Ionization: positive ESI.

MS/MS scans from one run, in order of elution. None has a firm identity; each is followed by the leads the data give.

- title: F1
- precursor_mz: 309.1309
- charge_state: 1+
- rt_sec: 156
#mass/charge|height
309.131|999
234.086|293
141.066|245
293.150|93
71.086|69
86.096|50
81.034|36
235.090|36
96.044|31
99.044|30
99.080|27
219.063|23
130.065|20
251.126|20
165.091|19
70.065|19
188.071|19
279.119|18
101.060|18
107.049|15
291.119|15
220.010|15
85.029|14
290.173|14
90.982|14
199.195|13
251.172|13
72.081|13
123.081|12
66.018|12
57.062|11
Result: Fragments with one fitting formula: 141.066 C6H9N2O2+, 130.065 C9H8N+, 107.049 C7H7O+, 101.060 C5H9O2+, 99.080 C6H11O+, 99.044 C5H7O2+, 96.044 C5H6NO+, 86.096 C5H12N+, 81.034 C5H5O+, 71.086 C5H11+, 70.065 C4H8N+.

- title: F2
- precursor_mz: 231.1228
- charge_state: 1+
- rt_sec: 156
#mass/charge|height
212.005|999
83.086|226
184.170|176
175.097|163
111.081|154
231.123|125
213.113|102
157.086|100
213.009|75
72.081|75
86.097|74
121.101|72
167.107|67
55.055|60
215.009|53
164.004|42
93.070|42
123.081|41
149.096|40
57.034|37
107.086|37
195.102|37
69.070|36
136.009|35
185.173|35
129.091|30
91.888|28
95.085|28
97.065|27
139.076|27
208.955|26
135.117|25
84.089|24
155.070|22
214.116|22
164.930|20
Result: Ion formula C11H19O5+; adduct and structure open. This scan alone may not settle the call. Much of the strong signal is not assigned to this ion.

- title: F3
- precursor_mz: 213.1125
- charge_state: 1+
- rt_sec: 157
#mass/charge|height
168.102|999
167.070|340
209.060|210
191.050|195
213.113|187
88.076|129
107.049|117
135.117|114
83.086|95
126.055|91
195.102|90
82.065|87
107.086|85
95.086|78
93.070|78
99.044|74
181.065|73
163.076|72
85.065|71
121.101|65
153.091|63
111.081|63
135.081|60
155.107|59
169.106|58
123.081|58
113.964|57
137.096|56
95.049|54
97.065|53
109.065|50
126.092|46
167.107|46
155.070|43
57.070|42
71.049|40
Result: C11H17O4+; most likely C11H16O4 as [M+H]+. No structure assigned. Much of the strong signal is not assigned to this ion.

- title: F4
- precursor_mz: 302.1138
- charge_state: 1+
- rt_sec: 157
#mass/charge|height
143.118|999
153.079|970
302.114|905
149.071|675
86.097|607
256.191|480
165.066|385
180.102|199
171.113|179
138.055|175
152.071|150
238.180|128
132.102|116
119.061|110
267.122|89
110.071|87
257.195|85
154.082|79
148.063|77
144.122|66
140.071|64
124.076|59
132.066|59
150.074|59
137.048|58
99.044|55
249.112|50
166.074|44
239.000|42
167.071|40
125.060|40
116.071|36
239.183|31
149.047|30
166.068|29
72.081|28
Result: Best ion formula, uncertain: C15H16N3O4+. This spectrum alone may not be enough to confirm it.

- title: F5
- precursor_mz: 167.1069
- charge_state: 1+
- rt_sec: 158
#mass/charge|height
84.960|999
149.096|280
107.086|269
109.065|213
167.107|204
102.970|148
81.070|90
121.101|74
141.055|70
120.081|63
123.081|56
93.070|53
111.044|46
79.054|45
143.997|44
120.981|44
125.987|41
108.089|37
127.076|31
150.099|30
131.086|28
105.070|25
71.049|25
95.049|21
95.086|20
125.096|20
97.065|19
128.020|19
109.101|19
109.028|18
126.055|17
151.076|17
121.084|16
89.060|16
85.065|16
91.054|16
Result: Ion formula C10H15O2+; adduct and structure open. May be an in-source fragment.

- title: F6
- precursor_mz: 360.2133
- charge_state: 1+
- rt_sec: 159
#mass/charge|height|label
201.124|999|C9H17N2O3+
86.097|534|C5H12N+
70.065|233|C4H8N+
213.123|160|C10H17N2O3+
120.081|136|C8H10N+
229.118|134|C10H17N2O4+
202.127|107|
217.133|106|C13H17N2O+
132.102|105|C6H14NO2+
183.113|92|C9H15N2O2+
245.129|74|C14H17N2O2+
116.071|58|C5H10NO2+
141.103|55|C7H13N2O+
156.102|44|C8H14NO2+
200.140|44|C9H18N3O2+
88.039|42|C3H6NO2+
155.118|36|
69.070|29|
123.081|29|
230.122|29|
109.065|28|
87.100|27|
151.075|26|
218.137|22|
137.060|21|
99.044|21|
249.140|21|
268.144|20|
276.265|20|
153.091|19|
72.081|19|
184.203|18|
145.013|18|
132.933|17|
110.012|17|
155.071|17|
Result: Tentatively Asp-Ile-Ile, CCC(C)C(NC(=O)C(NC(=O)C(N)CC(=O)O)C(C)CC)C(=O)O or a related isomer (C16H29N3O6, [M+H]+).

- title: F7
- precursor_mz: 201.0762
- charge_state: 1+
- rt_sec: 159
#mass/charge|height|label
169.050|999|C8H9O4+
141.055|524|C7H9O3+
167.107|180|
109.029|169|C6H5O2+
83.086|161|C6H11+
137.097|102|
131.975|96|
170.053|89|
128.144|81|
90.055|79|
107.086|67|
126.031|65|
123.081|64|C8H11O+
121.101|64|
149.096|62|
119.086|60|
165.091|49|
184.133|48|
95.086|45|C7H11+
159.969|45|
143.107|43|
142.058|42|
109.101|40|
139.112|35|
105.070|34|
86.097|33|
111.081|32|
182.118|31|
151.076|31|
149.985|29|
128.951|29|
154.123|26|
56.050|25|
109.065|24|
100.076|24|
104.053|24|
Result: Best ion formula, uncertain: C9H13O5+.

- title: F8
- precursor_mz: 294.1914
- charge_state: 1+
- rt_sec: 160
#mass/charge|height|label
231.054|999|
237.034|895|
209.118|764|C12H17O3+
277.141|655|
97.065|423|C6H9O+
127.112|408|C8H15O+
101.060|385|C5H9O2+
123.081|382|C8H11O+
121.101|380|C9H13+
71.050|380|C4H7O+
99.081|373|C6H11O+
175.123|372|
277.191|366|
72.081|354|
149.096|324|C10H13O+
95.049|319|C6H7O+
84.081|315|
81.070|311|C6H9+
277.154|310|
137.096|306|C9H13O+
196.069|296|
79.054|293|C6H7+
176.127|291|
276.158|286|
250.065|283|
277.122|283|
125.097|266|C8H13O+
99.044|260|C5H7O2+
107.085|259|C8H11+
Result: Best ion formula, uncertain: C13H28NO6+. This scan alone may not settle the call.

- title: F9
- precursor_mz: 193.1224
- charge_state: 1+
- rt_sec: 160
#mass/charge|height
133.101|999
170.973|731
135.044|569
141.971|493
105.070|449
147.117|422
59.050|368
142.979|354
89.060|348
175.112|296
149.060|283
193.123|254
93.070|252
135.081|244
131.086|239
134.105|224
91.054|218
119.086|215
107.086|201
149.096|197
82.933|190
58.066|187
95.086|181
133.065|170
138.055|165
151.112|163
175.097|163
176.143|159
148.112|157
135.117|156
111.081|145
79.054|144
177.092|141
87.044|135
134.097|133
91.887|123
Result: Losses from the precursor: H2O to 175.112, C2H2O to 151.112, CH2O2 to 147.117, C2H4O2 to 133.101. Fragments with one fitting formula: 151.112 C10H15O+, 149.096 C10H13O+, 148.112 C10H14N+, 147.117 C11H15+, 135.117 C10H15+, 135.081 C9H11O+, 134.097 C9H12N+, 133.101 C10H13+, 131.086 C10H11+, 119.086 C9H11+, 111.081 C7H11O+, 107.086 C8H11+, 105.070 C8H9+, 95.086 C7H11+, 93.070 C7H9+, 91.054 C7H7+, 89.060 C4H9O2+, 87.044 C4H7O2+, 79.054 C6H7+, 59.050 C3H7O+, 58.066 C3H8N+.

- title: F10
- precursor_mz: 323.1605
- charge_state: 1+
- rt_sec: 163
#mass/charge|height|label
164.071|999|C9H10NO2+
182.082|790|C9H12NO3+
124.076|221|C7H10NO+
165.074|103|
136.076|89|C8H10NO+
183.085|86|
125.079|16|
138.092|11|
Result: Best ion formula, uncertain: C16H23N2O5+.

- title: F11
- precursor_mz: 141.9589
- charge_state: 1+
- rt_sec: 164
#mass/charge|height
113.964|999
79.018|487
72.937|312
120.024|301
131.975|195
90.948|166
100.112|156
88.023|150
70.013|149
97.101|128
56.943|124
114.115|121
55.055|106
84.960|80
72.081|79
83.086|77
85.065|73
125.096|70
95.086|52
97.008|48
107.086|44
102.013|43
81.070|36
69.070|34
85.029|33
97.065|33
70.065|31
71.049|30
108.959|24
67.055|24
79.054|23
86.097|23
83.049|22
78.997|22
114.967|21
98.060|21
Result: Reads as iron adduct ion (FeC3H4NO2+).

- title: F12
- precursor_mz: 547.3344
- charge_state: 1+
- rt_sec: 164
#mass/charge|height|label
89.060|999|C4H9O2+ (*CCOCCO)
103.039|534|C4H7O3+
133.086|415|C6H13O3+ (*CCOCCOCCO)
87.044|150|C4H7O2+
177.112|84|C8H17O4+ (*CCOCCOCCOCCO)
147.065|52|C6H11O4+
103.075|45|C5H11O2+
90.063|44|
131.071|42|C6H11O3+
134.090|38|
107.070|28|
59.050|27|
121.086|15|
175.097|14|
147.102|13|
70.066|12|
117.091|11|
86.096|11|
104.043|11|
Result: [M+H]+ of C24H50O13, probably dodecaethylene glycol, OCCOCCOCCOCCOCCOCCOCCOCCOCCOCCOCCOCCO. Class: Organooxygen compounds.
Candidates for C24H50O13 [M+H]+, with the chance of each: dodecaethylene glycol, OCCOCCOCCOCCOCCOCCOCCOCCOCCOCCOCCOCCO 0.81; something else 0.19

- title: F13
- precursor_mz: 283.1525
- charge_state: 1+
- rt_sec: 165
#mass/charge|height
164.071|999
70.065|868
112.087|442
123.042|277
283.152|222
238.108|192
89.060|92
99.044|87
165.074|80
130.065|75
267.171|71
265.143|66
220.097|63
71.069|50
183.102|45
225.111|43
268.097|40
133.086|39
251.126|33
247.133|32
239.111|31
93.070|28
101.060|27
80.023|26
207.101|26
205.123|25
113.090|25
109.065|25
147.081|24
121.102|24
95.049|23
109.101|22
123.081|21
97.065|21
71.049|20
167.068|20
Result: Fragments with one fitting formula: 130.065 C9H8N+, 112.087 C5H10N3+, 99.044 C5H7O2+, 89.060 C4H9O2+, 70.065 C4H8N+.

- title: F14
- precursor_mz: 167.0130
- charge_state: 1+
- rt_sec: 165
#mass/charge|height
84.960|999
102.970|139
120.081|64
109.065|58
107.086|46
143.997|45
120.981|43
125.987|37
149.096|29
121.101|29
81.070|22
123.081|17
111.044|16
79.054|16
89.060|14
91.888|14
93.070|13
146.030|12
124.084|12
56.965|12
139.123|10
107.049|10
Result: Reads as calcium adduct ion (CaC5H7N2O2+).

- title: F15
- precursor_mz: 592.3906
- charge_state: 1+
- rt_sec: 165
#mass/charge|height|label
89.060|999|C4H9O2+
133.086|849|C6H13O3+
177.112|219|C8H17O4+
87.044|182|C4H7O2+
197.082|131|C10H13O4+
91.888|109|
180.102|104|C10H14NO2+
167.071|95|C9H11O3+
291.186|90|
70.066|87|
131.071|52|C6H11O3+
349.290|45|
320.332|44|C22H42N+
255.967|42|
380.287|42|
117.091|40|C6H13O2+
122.023|39|
84.991|37|
86.097|37|
91.859|37|
Result: C26H58NO13+; most likely C26H54O13 as [M+NH4]+. No structure assigned. Class: Organooxygen compounds.
Candidates for C26H54O13 [M+NH4]+, with the chance of each: CCOCCOCCOCCOCCOCCOCCOCCOCCOCCOCCOCCOCCO 0.16; OCCOCCOCCOCCOCCOCCCCOCCOCCOCCOCCOCCOCCO 0.09; something else 0.75

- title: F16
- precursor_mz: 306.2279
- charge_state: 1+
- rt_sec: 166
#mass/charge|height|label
116.107|999|C6H14NO+
89.060|620|C4H9O2+
59.050|601|C3H7O+
133.086|258|C6H13O3+
72.081|213|C4H10N+
243.159|205|C13H23O4+
74.060|200|C3H8NO+
73.029|181|C3H5O2+
143.107|163|C8H15O2+
90.063|155|
58.066|125|C3H8N+
229.086|123|
98.097|121|C6H12N+
203.071|111|
167.068|104|
289.141|104|
56.050|98|C3H6N+
125.096|96|C8H13O+
169.065|84|
164.071|82|
97.065|76|C6H9O+
225.148|71|C13H21O3+
197.060|69|
86.097|68|C5H12N+
80.055|63|
134.089|62|
117.111|62|
123.080|58|C8H11O+
99.044|57|C5H7O2+
81.034|56|C5H5O+
107.086|53|C8H11+
91.888|52|
101.060|49|C5H9O2+
69.070|44|C5H9+
58.042|43|
83.049|42|C5H7O+
Result: Best ion formula, uncertain: C15H32NO5+.
